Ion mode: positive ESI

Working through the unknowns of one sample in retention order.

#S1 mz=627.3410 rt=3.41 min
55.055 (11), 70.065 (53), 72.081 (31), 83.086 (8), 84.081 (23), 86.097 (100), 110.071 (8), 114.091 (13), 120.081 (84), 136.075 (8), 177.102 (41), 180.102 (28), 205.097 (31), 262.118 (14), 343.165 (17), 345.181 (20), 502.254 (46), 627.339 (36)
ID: Low-mass fragments fit 120.081 C8H10N+, 110.071 C5H8N3+, 86.097 C5H12N+, 84.081 C5H10N+, 83.086 C6H11+, 72.081 C4H10N+, 70.065 C4H8N+, 55.055 C4H7+. Formula: undetermined. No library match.

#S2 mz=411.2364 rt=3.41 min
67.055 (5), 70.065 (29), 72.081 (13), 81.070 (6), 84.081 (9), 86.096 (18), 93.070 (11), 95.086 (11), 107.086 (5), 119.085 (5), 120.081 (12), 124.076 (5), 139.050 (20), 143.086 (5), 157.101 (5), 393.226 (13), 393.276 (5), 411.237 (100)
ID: Precursor loses H2O to 393.226. Low-mass fragments fit 157.101 C12H13+, 143.086 C11H11+, 139.050 C6H7N2O2+, 120.081 C8H10N+, 119.085 C9H11+, 107.086 C8H11+, 95.086 C7H11+, 93.070 C7H9+, 86.096 C5H12N+, 84.081 C5H10N+, 81.070 C6H9+, 72.081 C4H10N+, 70.065 C4H8N+, 67.055 C5H7+. Formula: undetermined. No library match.

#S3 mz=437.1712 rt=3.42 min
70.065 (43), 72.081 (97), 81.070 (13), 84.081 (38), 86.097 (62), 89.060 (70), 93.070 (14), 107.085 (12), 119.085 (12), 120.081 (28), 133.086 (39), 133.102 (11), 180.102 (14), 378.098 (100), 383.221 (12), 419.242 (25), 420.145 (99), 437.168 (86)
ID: Precursor loses NH3 to 420.145, C3H9N to 378.098. Candidate ion formulas, none certain: C24H25N2O6+ (92% of fragment height); C16H29N4O8S+ (92% of fragment height). If C24H25N2O6+: assigned ions: 420.145 C24H22NO6+, 378.098 C21H16NO6+, 180.102 C10H14NO2+, 133.102 C10H13+, 120.081 C8H10N+, 119.085 C9H11+, 107.085 C8H11+, 93.070 C7H9+, 86.097 C5H12N+, 84.081 C5H10N+, 81.070 C6H9+, 72.081 C4H10N+, 70.065 C4H8N+. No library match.

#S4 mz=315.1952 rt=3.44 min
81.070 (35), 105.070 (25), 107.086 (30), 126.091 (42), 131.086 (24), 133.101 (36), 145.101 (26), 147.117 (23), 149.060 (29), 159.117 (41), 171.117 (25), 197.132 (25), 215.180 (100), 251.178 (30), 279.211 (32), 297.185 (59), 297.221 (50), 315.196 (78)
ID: Precursor loses H2O to 297.185, CH2O2 + H2O to 251.178. Low-mass fragments fit 171.117 C13H15+, 159.117 C12H15+, 147.117 C11H15+, 145.101 C11H13+, 133.101 C10H13+, 131.086 C10H11+, 107.086 C8H11+, 105.070 C8H9+, 81.070 C6H9+. Formula: undetermined. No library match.

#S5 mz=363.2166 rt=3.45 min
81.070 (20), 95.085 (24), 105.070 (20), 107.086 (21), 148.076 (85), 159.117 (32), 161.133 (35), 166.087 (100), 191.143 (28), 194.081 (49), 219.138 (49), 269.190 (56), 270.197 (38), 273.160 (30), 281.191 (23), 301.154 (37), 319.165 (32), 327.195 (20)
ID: Precursor loses 2 H2O to 327.195. Low-mass fragments fit 161.133 C12H17+, 159.117 C12H15+, 107.086 C8H11+, 105.070 C8H9+, 95.085 C7H11+, 81.070 C6H9+. Formula: undetermined. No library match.

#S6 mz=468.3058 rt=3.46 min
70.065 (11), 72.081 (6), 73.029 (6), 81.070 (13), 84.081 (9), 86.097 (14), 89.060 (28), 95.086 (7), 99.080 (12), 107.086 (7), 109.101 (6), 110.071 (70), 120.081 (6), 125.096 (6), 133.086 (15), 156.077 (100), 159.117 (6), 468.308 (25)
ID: Best ion formula, uncertain: C24H42N3O6+. A better scan would help confirm this.
Peak formulas, by exact mass: m/z 70.065 C4H8N+; m/z 72.081 C4H10N+; m/z 73.029 C3H5O2+; m/z 81.070 C6H9+; m/z 84.081 C5H10N+; m/z 86.097 C5H12N+; m/z 95.086 C7H11+; m/z 99.080 C6H11O+; m/z 107.086 C8H11+; m/z 109.101 C8H13+; m/z 110.071 C5H8N3+; m/z 120.081 C8H10N+; m/z 125.096 C8H13O+; m/z 156.077 C6H10N3O2+; m/z 159.117 C12H15+; m/z 468.308 C24H42N3O6+ precursor

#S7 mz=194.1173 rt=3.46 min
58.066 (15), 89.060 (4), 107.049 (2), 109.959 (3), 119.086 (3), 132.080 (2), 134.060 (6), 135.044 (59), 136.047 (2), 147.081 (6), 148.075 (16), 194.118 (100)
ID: Tentatively (4-carboxyphenyl)methyl-trimethylazanium, C[N+](C)(C)Cc1ccc(C(=O)O)cc1 (C11H16NO2, [M]+).
Candidates for C11H16NO2 [M]+, with the chance of each: (4-carboxyphenyl)methyl-trimethylazanium, C[N+](C)(C)Cc1ccc(C(=O)O)cc1: 0.53; (3-carboxyphenyl)methyl-trimethylazanium, C[N+](C)(C)Cc1cccc(C(=O)O)c1: 0.06; something else: 0.41
Peak formulas, by exact mass: m/z 58.066 C3H8N+; m/z 119.086 C9H11+; m/z 134.060 C8H8NO+; m/z 135.044 C8H7O2+; m/z 147.081 C10H11O+; m/z 148.075 C9H10NO+; m/z 194.118 C11H16NO2+ precursor

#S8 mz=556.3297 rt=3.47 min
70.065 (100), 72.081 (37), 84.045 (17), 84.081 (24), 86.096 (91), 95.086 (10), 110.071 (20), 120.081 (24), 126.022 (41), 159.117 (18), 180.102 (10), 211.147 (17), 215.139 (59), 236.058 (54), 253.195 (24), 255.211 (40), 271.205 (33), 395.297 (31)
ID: Ion C29H50NO7S+, likely [M+H]+ of C29H49NO7S; structure open. Likely class: Steroids and steroid derivatives. A better scan would help confirm this.
Peak formulas, by exact mass: m/z 70.065 C4H8N+; m/z 72.081 C4H10N+; m/z 84.045 C4H6NO+; m/z 84.081 C5H10N+; m/z 86.096 C5H12N+; m/z 95.086 C7H11+; m/z 120.081 C8H10N+; m/z 126.022 C2H8NO3S+; m/z 159.117 C12H15+; m/z 180.102 C10H14NO2+; m/z 211.147 C16H19+; m/z 236.058 C8H14NO5S+; m/z 253.195 C19H25+; m/z 255.211 C19H27+; m/z 271.205 C19H27O+; m/z 395.297 C24H43O2S+

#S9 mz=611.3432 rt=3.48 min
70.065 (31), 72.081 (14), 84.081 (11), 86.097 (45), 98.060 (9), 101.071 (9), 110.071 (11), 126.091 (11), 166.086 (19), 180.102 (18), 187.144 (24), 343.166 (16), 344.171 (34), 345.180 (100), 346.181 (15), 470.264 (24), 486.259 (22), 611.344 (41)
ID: Ion C33H47N4O7+, likely [M+H]+ of C33H46N4O7; structure open.
Peak formulas, by exact mass: m/z 70.065 C4H8N+; m/z 72.081 C4H10N+; m/z 84.081 C5H10N+; m/z 86.097 C5H12N+; m/z 98.060 C5H8NO+; m/z 101.071 C4H9N2O+; m/z 110.071 C5H8N3+; m/z 126.091 C7H12NO+; m/z 166.086 C9H12NO2+; m/z 180.102 C10H14NO2+; m/z 187.144 C9H19N2O2+; m/z 343.166 C19H23N2O4+; m/z 344.171 C16H26NO7+; m/z 345.180 C19H25N2O4+; m/z 470.264 C26H36N3O5+; m/z 486.259 C26H36N3O6+; m/z 611.344 C33H47N4O7+ precursor

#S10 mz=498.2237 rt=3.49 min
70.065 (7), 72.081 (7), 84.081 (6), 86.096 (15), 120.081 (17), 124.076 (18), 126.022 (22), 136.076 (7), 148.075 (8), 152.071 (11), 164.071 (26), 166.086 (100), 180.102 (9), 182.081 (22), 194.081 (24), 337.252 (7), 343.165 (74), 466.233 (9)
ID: Low-mass fragments fit 152.071 C8H10NO2+, 136.076 C8H10NO+, 120.081 C8H10N+, 86.096 C5H12N+, 84.081 C5H10N+, 72.081 C4H10N+, 70.065 C4H8N+. Candidate ion formulas, none certain: C26H32N3O7+ (97% of fragment height). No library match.

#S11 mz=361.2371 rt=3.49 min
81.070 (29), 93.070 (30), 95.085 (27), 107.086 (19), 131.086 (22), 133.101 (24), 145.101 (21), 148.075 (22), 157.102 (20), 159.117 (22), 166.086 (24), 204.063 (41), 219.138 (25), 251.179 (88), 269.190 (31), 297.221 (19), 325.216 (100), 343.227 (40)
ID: Precursor loses H2O to 343.227, 2 H2O to 325.216, CH2O2 + H2O to 297.221. Low-mass fragments fit 159.117 C12H15+, 157.102 C12H13+, 145.101 C11H13+, 133.101 C10H13+, 131.086 C10H11+, 107.086 C8H11+, 95.085 C7H11+, 93.070 C7H9+, 81.070 C6H9+. Formula: undetermined. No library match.

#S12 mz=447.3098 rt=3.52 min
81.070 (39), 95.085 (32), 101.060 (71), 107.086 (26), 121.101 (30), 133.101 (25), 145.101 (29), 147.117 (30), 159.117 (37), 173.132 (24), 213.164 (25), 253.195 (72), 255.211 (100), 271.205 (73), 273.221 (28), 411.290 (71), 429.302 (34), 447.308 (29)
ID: Precursor loses 2 H2O to 411.290. Low-mass fragments fit 173.132 C13H17+, 159.117 C12H15+, 147.117 C11H15+, 145.101 C11H13+, 133.101 C10H13+, 121.101 C9H13+, 107.086 C8H11+, 101.060 C5H9O2+, 95.085 C7H11+, 81.070 C6H9+. Formula: undetermined. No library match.

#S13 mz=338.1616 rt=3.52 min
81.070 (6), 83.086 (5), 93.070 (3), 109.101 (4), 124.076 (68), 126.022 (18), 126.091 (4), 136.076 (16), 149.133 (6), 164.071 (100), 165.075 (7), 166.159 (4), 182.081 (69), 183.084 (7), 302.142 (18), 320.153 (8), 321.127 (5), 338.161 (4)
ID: Best ion formula, uncertain: C14H28NO6S+. The call may need more than this one scan.
Candidates for C14H27NO6S [M+H]+, with the chance of each: O=C(O)CCCCCCCCCCC(=O)NCCS(=O)(=O)O (in silico): 0.10; something else: 0.90
Peak formulas, by exact mass: m/z 81.070 C6H9+; m/z 83.086 C6H11+; m/z 124.076 C7H10NO+; m/z 126.022 C2H8NO3S+; m/z 126.091 C7H12NO+; m/z 136.076 C8H10NO+; m/z 149.133 C11H17+; m/z 164.071 C9H10NO2+; m/z 182.081 C9H12NO3+; m/z 302.142 C14H24NO4S+; m/z 320.153 C14H26NO5S+; m/z 338.161 C14H28NO6S+ precursor

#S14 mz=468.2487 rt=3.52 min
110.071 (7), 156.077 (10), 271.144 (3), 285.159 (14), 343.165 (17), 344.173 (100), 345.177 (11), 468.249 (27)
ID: Low-mass fragments fit 156.077 C6H10N3O2+, 110.071 C5H8N3+. Formula: undetermined. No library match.

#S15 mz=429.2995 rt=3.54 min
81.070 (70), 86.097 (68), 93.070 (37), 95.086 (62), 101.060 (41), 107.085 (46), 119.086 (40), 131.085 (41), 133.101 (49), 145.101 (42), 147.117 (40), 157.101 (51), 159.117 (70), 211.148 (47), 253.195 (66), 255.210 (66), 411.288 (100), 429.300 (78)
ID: Low-mass fragments fit 159.117 C12H15+, 157.101 C12H13+, 147.117 C11H15+, 145.101 C11H13+, 133.101 C10H13+, 131.085 C10H11+, 119.086 C9H11+, 107.085 C8H11+, 101.060 C5H9O2+, 95.086 C7H11+, 93.070 C7H9+, 86.097 C5H12N+, 81.070 C6H9+. Formula: undetermined. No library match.

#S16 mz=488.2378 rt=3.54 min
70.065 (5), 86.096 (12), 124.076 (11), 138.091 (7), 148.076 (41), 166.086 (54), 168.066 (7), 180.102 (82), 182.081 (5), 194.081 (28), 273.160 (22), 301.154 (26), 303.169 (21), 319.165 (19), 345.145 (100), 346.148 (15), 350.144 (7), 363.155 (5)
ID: Low-mass fragments fit 124.076 C7H10NO+, 86.096 C5H12N+, 70.065 C4H8N+. Candidate ion formulas, none certain: C25H34N3O7+ (92% of fragment height). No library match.

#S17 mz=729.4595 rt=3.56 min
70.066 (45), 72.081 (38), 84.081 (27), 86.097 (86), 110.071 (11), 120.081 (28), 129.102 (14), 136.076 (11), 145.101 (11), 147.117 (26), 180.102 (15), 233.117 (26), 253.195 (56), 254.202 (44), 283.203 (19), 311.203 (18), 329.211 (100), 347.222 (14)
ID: Low-mass fragments fit 147.117 C11H15+, 145.101 C11H13+, 136.076 C8H10NO+, 129.102 C6H13N2O+, 120.081 C8H10N+, 110.071 C5H8N3+, 86.097 C5H12N+, 84.081 C5H10N+, 72.081 C4H10N+, 70.066 C4H8N+. Formula: undetermined. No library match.

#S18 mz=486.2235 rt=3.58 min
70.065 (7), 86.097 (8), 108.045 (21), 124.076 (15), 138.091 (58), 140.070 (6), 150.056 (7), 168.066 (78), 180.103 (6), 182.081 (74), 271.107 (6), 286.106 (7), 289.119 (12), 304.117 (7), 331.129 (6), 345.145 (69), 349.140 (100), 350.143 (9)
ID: Low-mass fragments fit 168.066 C8H10NO3+, 138.091 C8H12NO+, 124.076 C7H10NO+, 108.045 C6H6NO+, 86.097 C5H12N+, 70.065 C4H8N+. Candidate ion formulas, none certain: C25H32N3O7+ (97% of fragment height). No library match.

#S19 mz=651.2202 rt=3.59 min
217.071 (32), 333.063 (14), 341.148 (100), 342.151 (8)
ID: Best ion formula, uncertain: C36H36NaO10+. Another ion of the same compound would help confirm this.

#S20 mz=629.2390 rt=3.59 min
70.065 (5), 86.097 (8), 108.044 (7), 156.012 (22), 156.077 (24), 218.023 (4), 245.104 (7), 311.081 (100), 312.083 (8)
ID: Best ion formula, uncertain: C36H37O10+. Another ion of the same compound would help confirm this. Much of the strong signal is not assigned to this ion.

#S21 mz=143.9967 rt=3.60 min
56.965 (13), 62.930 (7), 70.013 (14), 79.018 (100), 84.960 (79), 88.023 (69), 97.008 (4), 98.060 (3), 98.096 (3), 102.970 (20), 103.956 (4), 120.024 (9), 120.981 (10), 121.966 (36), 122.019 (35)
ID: Reads as inorganic or metal-containing ion. A better scan would help confirm this.

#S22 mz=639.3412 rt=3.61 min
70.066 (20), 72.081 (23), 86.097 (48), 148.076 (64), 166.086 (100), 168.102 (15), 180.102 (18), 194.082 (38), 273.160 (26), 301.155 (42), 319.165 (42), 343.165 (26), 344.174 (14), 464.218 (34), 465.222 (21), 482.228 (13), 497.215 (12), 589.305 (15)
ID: Low-mass fragments fit 86.097 C5H12N+, 72.081 C4H10N+, 70.066 C4H8N+. Formula: undetermined. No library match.

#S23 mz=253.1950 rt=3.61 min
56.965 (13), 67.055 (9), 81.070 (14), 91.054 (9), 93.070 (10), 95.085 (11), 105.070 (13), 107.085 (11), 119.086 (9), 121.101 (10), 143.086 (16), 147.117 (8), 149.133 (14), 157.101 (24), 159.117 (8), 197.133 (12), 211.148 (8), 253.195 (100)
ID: Precursor loses C3H6 to 211.148, C4H8 to 197.133. Low-mass fragments fit 159.117 C12H15+, 157.101 C12H13+, 149.133 C11H17+, 147.117 C11H15+, 143.086 C11H11+, 121.101 C9H13+, 119.086 C9H11+, 107.085 C8H11+, 105.070 C8H9+, 95.085 C7H11+, 93.070 C7H9+, 91.054 C7H7+, 81.070 C6H9+, 67.055 C5H7+. Formula: undetermined. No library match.

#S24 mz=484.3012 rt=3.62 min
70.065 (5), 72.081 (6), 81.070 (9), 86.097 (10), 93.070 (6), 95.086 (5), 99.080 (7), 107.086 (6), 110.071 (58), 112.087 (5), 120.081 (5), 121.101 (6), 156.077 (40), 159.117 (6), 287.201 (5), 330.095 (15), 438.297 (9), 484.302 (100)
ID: Ion C24H42N3O7+, likely [M+H]+ of C24H41N3O7; structure open. Likely class: Carboxylic acids and derivatives. A better scan would help confirm this.
Peak formulas, by exact mass: m/z 70.065 C4H8N+; m/z 72.081 C4H10N+; m/z 81.070 C6H9+; m/z 86.097 C5H12N+; m/z 93.070 C7H9+; m/z 95.086 C7H11+; m/z 99.080 C6H11O+; m/z 107.086 C8H11+; m/z 110.071 C5H8N3+; m/z 112.087 C5H10N3+; m/z 120.081 C8H10N+; m/z 121.101 C9H13+; m/z 156.077 C6H10N3O2+; m/z 159.117 C12H15+; m/z 287.201 C19H27O2+; m/z 438.297 C23H40N3O5+; m/z 484.302 C24H42N3O7+ precursor

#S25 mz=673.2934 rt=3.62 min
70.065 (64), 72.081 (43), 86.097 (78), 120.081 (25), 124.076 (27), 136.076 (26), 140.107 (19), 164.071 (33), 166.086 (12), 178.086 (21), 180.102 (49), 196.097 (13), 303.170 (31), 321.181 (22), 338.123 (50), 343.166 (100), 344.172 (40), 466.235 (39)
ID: Low-mass fragments fit 140.107 C8H14NO+, 136.076 C8H10NO+, 124.076 C7H10NO+, 120.081 C8H10N+, 86.097 C5H12N+, 72.081 C4H10N+, 70.065 C4H8N+. Candidate ion formulas, none certain: C29H45N4O14+ (100% of fragment height). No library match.
